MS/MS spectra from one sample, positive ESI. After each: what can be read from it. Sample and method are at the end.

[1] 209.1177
57.070 <12> "C4H9+"
69.070 <2> "C5H9+"
84.960 <4>
85.065 <2> "C5H9O+"
95.086 <2> "C7H11+"
109.101 <2> "C8H13+"
117.960 <7>
121.029 <4> "C7H5O2+ (loss of C5H12O)"
121.102 <2> "C9H13+ (loss of C3H4O3)"
135.044 <18> "C8H7O2+ (loss of C4H10O)"
139.039 <30> "C7H7O3+ (loss of C5H10)"
153.055 <51> "C8H9O3+ (loss of C4H8)"
154.058 <5>
193.123 <5>
209.118 <100> "precursor"
Call: C12H17O3+; most likely C12H16O3 as [M+H]+. No structure assigned. Estimated probability 0.77. Retention time: 4.5 min.

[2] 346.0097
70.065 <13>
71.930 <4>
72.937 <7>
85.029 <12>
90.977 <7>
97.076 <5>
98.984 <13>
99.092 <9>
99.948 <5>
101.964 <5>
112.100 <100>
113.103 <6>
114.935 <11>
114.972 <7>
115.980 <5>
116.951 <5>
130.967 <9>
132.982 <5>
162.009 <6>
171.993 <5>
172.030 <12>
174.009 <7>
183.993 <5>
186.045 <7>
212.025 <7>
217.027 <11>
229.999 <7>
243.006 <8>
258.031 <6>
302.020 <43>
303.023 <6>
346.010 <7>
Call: Likely iron adduct ion: FeC10H14N2O8+. A better scan would help confirm this. Estimated probability 0.70. Retention time: 4.6 min.

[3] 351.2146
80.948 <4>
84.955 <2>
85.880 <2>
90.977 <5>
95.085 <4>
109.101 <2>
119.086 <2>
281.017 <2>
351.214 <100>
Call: Ion formula C18H32NaO5+; adduct and structure open. This ion alone may not settle the call. Retention time: 4.5 min.

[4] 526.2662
85.029 <16> "C4H5O2+"
113.023 <10> "C5H5O3+"
131.034 <5> "C5H7O4+"
141.019 <55> "C6H5O4+"
149.060 <5> "C9H9O2+"
159.029 <8> "C6H7O5+"
163.075 <7> "C10H11O2+"
165.091 <9> "C10H13O2+"
191.107 <57> "C12H15O2+"
192.110 <8>
205.123 <56> "C13H17O2+"
206.126 <9>
217.122 <11> "C14H17O2+"
245.154 <27> "C16H21O2+"
246.157 <5>
287.201 <100> "C19H27O2+"
288.204 <23>
463.233 <25> "C25H35O8+ (loss of CH5NO2)"
464.236 <8>
Call: C26H40NO10+; most likely C26H36O10 as [M+NH4]+. No structure assigned. Likely class: Prenol lipids. Estimated probability 0.88. Retention time: 4.6 min.

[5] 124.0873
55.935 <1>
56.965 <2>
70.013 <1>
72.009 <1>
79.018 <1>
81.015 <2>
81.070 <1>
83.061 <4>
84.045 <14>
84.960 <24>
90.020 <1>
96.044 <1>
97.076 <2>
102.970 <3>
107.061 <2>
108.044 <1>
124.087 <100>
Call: Ion formula probably C6H10N3+. This spectrum alone may not be enough to confirm it. Retention time: 4.6 min.

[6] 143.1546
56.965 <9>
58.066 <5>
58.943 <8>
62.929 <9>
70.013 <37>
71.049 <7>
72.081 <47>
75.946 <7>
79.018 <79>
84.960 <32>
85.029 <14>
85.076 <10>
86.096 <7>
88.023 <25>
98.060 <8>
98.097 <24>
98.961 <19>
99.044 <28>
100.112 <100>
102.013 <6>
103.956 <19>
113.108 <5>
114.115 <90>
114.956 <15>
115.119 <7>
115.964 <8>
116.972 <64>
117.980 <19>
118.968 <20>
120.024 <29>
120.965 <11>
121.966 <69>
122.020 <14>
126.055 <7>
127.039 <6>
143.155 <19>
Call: C8H19N2+; most likely C8H18N2 as [M+H]+. No structure assigned. Much of the strong signal is not assigned to this ion. Retention time: 4.5 min.

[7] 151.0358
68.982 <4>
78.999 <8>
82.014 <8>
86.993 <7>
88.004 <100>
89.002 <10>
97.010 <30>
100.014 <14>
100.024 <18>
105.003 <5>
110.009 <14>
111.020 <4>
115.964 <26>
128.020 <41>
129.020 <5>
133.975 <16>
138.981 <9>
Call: Likely magnesium adduct ion: MgC5H7N2O2+. A better scan would help confirm this. Estimated probability 0.77. Retention time: 4.5 min.

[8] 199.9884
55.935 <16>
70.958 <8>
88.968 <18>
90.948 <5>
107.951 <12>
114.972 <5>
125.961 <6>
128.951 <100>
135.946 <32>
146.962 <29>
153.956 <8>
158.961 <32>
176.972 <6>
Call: Likely inorganic or metal-containing ion. Estimated probability 0.80. Retention time: 4.6 min.

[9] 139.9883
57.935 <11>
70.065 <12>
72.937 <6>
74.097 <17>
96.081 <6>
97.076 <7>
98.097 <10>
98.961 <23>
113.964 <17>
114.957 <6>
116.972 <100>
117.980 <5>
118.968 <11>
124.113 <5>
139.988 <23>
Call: Likely inorganic or metal-containing ion. Estimated probability 0.80. Retention time: 4.5 min.

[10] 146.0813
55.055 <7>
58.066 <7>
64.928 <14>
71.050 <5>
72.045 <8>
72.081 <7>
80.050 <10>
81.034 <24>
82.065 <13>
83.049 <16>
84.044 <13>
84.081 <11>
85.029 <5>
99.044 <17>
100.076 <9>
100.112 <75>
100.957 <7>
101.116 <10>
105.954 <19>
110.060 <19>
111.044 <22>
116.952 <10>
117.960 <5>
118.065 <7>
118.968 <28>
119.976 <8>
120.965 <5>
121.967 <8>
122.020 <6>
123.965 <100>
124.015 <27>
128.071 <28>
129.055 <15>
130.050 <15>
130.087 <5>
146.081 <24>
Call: Ion formula C6H12NO3+; adduct and structure open. This ion alone may not settle the call. Much of the strong signal is not assigned to this ion. Retention time: 4.7 min.

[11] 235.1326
55.018 <6> "C3H3O+"
56.050 <25>
67.055 <9> "C5H7+"
71.049 <22> "C4H7O+"
85.065 <44> "C5H9O+"
102.055 <87>
107.049 <8> "C7H7O+"
113.060 <36> "C6H9O2+"
119.086 <5> "C9H11+"
121.029 <20> "C7H5O2+"
121.101 <8> "C9H13+"
123.081 <6> "C8H11O+"
131.951 <6>
132.066 <27>
133.065 <17> "C9H9O+"
135.081 <24> "C9H11O+"
147.081 <9> "C10H11O+ (loss of C4H8O2)"
149.060 <100> "C9H9O2+ (loss of C5H10O)"
150.063 <10>
154.967 <14>
159.117 <6> "C12H15+ (loss of C2H4O3)"
160.061 <33>
161.096 <53> "C11H13O+ (loss of C3H6O2)"
162.100 <7>
165.091 <28> "C10H13O2+ (loss of C4H6O)"
172.978 <27>
175.112 <32> "C12H15O+ (loss of C2H4O2)"
176.116 <6>
177.091 <55> "C11H13O2+ (loss of C3H6O)"
183.912 <13>
189.087 <18>
195.102 <43> "C11H15O3+ (loss of C3H4)"
213.923 <17>
217.082 <17>
217.123 <11> "C14H17O2+ (loss of H2O)"
235.133 <36> "precursor"
Call: [M+H]+ of C14H18O3; best candidate, uncertain: 1-(4-ethoxyphenyl)hexane-1,5-dione, CCOc1ccc(C(=O)CCCC(C)=O)cc1. Estimated probability 0.56. Retention time: 4.5 min.
Structure candidates for C14H18O3 [M+H]+, most likely first: 1-(4-ethoxyphenyl)hexane-1,5-dione, CCOc1ccc(C(=O)CCCC(C)=O)cc1: 0.56; other: 0.44

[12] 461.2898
67.055 <5> "C5H7+"
89.873 <4>
90.860 <5>
90.977 <5>
95.086 <5> "C7H11+"
99.044 <6> "C5H7O2+"
101.060 <7> "C5H9O2+"
107.086 <6> "C8H11+"
109.101 <15> "C8H13+"
121.102 <10> "C9H13+"
123.081 <5> "C8H11O+"
127.040 <5> "C6H7O3+"
147.117 <7> "C11H15+"
151.076 <13> "C9H11O2+"
155.086 <6> "C12H11+"
161.096 <8> "C11H13O+"
173.096 <24> "C12H13O+"
191.107 <18> "C12H15O2+"
208.993 <5>
213.116 <4>
213.127 <6> "C15H17O+"
220.222 <4>
251.179 <29> "C19H23+"
252.183 <9>
269.191 <46> "C19H25O+"
287.201 <100> "C19H27O2+"
288.205 <24>
308.852 <5>
338.679 <5>
461.290 <11> "precursor"
Call: Ion formula probably C27H41O6+. Estimated probability 0.69. Retention time: 4.5 min.

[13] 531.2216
199.022 <7> "C6H8NaO6+"
309.182 <54> "C19H26NaO2+"
310.186 <11>
355.188 <100> "C20H28NaO4+"
356.192 <29>
485.215 <5> "C25H34NaO8+ (loss of CH2O2)"
531.221 <59> "precursor"
Call: C26H36NaO10+; most likely C26H36O10 as [M+Na]+. No structure assigned. Estimated probability 0.89. Retention time: 4.6 min.

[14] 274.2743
57.070 <4> "C4H9+"
70.066 <3> "C4H8N+"
80.948 <2>
81.070 <3> "C6H9+"
83.086 <2> "C6H11+"
83.956 <2>
88.076 <10> "C4H10NO+"
90.977 <6>
91.097 <2>
95.086 <4> "C7H11+"
97.065 <3> "C6H9O+"
102.091 <4> "C5H12NO+"
106.086 <5> "C4H12NO2+"
109.065 <3>
114.972 <4>
158.014 <4>
171.993 <3>
234.817 <2>
256.264 <7> "C16H34NO+ (loss of H2O)"
274.274 <100> "precursor"
Call: Tentatively Lauryldiethanolamine, CCCCCCCCCCCCN(CCO)CCO or a related isomer (C16H35NO2, [M+H]+). Estimated probability 0.56. Retention time: 4.5 min.
Structure candidates, most likely first: Lauryldiethanolamine, CCCCCCCCCCCCN(CCO)CCO as [M+H]+: 0.34; Palmitic acid, CCCCCCCCCCCCCCCC(=O)O as [M+NH4]+: 0.34; other: 0.32

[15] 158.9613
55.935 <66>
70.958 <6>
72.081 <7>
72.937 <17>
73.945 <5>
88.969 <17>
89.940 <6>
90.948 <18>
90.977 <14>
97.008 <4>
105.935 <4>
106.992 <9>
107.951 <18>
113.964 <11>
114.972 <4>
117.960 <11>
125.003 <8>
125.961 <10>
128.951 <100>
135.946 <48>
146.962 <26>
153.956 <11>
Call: Likely inorganic or metal-containing ion. Estimated probability 0.80. Retention time: 4.7 min.

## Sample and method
Organism: Homo sapiens
Acquired on: Q Exactive
Study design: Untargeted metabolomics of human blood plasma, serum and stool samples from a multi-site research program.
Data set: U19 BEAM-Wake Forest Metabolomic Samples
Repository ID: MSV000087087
